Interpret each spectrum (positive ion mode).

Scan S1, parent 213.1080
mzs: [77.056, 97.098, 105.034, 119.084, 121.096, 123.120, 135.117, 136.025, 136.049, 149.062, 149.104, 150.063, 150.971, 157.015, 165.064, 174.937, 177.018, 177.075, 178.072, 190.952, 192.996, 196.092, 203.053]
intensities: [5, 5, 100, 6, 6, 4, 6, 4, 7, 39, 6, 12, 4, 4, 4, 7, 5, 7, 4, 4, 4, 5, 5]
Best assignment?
Low-mass fragments fit 121.096 C4H13N2O2+. Formula: undetermined. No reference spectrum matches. Retention time: 4.5 min.

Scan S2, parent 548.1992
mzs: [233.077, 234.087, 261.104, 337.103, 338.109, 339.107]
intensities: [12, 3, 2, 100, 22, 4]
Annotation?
Formula candidates: C27H31N3NaO8+ 0.11. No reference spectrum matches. Retention time: 5.4 min.

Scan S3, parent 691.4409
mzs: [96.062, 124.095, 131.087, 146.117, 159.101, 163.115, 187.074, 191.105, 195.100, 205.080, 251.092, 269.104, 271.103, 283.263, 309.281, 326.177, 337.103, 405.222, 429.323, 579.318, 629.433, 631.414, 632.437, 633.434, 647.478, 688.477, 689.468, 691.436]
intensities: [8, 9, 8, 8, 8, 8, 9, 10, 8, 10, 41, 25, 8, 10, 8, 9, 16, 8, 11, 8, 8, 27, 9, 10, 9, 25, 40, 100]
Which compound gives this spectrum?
Formula: undetermined. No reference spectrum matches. Retention time: 10.1 min.

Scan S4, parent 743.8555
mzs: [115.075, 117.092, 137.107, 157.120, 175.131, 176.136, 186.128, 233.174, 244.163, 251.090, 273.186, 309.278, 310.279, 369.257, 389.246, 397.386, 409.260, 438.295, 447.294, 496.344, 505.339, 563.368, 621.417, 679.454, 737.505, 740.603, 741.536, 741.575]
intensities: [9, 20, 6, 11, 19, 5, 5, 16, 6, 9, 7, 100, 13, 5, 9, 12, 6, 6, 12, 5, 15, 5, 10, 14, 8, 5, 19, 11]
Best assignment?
Low-mass fragments fit 137.107 C8H13N2+, 115.075 C6H11O2+. Formula: undetermined. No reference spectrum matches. Retention time: 11.2 min.

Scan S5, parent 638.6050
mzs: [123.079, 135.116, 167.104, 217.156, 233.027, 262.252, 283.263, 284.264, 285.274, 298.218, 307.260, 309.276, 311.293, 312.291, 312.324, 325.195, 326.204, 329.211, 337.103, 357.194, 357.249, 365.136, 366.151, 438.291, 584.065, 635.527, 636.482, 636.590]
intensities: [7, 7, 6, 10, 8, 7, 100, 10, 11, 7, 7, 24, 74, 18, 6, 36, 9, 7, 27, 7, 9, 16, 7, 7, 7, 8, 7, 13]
ann: ["C8H11O+", "C10H15+", null, null, null, "C18H32N+", "C18H35O2+", null, null, null, null, "C20H37O2+", "C20H39O2+", null, "C20H42NO+", null, null, null, null, null, null, null, null, null, null, null, null, null]
Identity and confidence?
Best ion formula, uncertain: C40H80NO4+. (p = 0.60). Retention time: 12.7 min.

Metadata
Organism: Homo sapiens
MS platform: maXis
Study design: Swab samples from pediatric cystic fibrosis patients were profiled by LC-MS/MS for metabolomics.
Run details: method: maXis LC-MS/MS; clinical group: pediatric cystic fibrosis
Data set: Pediatric CF samples
